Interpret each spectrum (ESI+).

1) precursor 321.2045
strong (>30%): 321.2043 [C19H29O4+ (precursor)]
medium (5-30%): 95.0855 [C7H11+] 107.0855 [C8H11+] 109.1013 [C8H13+] 119.0857 [C9H11+] 121.1012 [C9H13+] 123.1168 [C9H15+] 133.1011 [C10H13+] 147.1168 [C11H15+] 149.1326 [C11H17+] 275.1998 [C18H27O2+ (loss of CH2O2)] 285.1852 [C19H25O2+ (loss of 2 H2O)] 303.1957 [C19H27O3+ (loss of H2O)] 303.2324
Best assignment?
Tentative composition C19H29O4+. This scan alone may not settle the call. Confidence 0.74. RT 603 s.

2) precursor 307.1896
strong (>30%): 149.0596 [C9H9O2+] 307.1905 [C18H27O4+ (precursor)]
medium (5-30%): 95.0856 [C7H11+] 107.0855 [C8H11+] 109.1011 [C8H13+] 121.1010 [C9H13+] 135.1169 [C10H15+] 147.1170 [C11H15+] 159.1170 [C12H15+] 261.1854 [C17H25O2+ (loss of CH2O2)] 263.1986 275.1654 289.1801 [C18H25O3+ (loss of H2O)] 289.2163
Which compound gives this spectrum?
Tentative composition C18H27O4+. Confidence 0.72. RT 605 s.

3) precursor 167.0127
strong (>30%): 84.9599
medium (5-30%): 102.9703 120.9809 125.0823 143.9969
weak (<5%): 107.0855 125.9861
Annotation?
Likely inorganic or metal-containing ion. Confidence 0.80. RT 606 s.

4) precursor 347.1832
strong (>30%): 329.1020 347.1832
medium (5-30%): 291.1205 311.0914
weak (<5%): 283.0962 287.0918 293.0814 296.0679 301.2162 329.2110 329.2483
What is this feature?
Tentative composition C18H28NaO5+. This scan alone may not settle the call. RT 607 s.

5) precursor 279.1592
strong (>30%): 149.0235 [C8H5O3+]
medium (5-30%): 167.0339 [C8H7O4+] 219.0572
Which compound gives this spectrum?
[M+H]+ of C16H22O4; probably Dibutyl phthalate, CCCCOC(=O)c1ccccc1C(=O)OCCCC or a near isomer. Class: Benzene and substituted derivatives. Confidence 0.81. RT 610 s.
Structure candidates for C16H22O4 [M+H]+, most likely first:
Dibutyl phthalate, CCCCOC(=O)c1ccccc1C(=O)OCCCC, p=0.81
Diisobutyl phthalate, CC(C)COC(=O)c1ccccc1C(=O)OCC(C)C, p=0.06
not listed, p=0.13

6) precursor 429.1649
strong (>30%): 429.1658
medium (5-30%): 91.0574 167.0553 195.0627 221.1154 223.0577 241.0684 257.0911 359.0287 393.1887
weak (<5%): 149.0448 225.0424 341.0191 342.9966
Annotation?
Losses from the precursor: HCl to 393.1887. Low-mass fragments fit 149.0448 C5H9O5+. RT 614 s.

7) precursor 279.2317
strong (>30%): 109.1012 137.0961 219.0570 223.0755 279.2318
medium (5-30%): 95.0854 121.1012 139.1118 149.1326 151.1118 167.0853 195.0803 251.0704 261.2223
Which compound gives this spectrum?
Composition C18H31O2+; not identified further. RT 615 s.

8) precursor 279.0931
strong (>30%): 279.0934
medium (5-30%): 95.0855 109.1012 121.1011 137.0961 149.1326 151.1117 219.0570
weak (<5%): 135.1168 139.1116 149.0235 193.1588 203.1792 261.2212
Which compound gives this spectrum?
Composition C18H16OP+; not identified further. This scan alone may not settle the call. RT 616 s.

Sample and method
Source given for the study: environmental samples
Mass spectrometer: Q Exactive
Preparation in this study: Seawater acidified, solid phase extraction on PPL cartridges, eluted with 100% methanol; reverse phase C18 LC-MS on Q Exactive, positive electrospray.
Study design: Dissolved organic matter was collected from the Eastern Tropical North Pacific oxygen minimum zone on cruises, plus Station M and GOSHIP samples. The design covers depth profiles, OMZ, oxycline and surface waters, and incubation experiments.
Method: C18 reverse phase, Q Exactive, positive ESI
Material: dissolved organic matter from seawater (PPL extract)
Setting: oxycline
Extract: solid phase extraction (PPL), methanol
Title: Lab ETNP 2017 and 2018
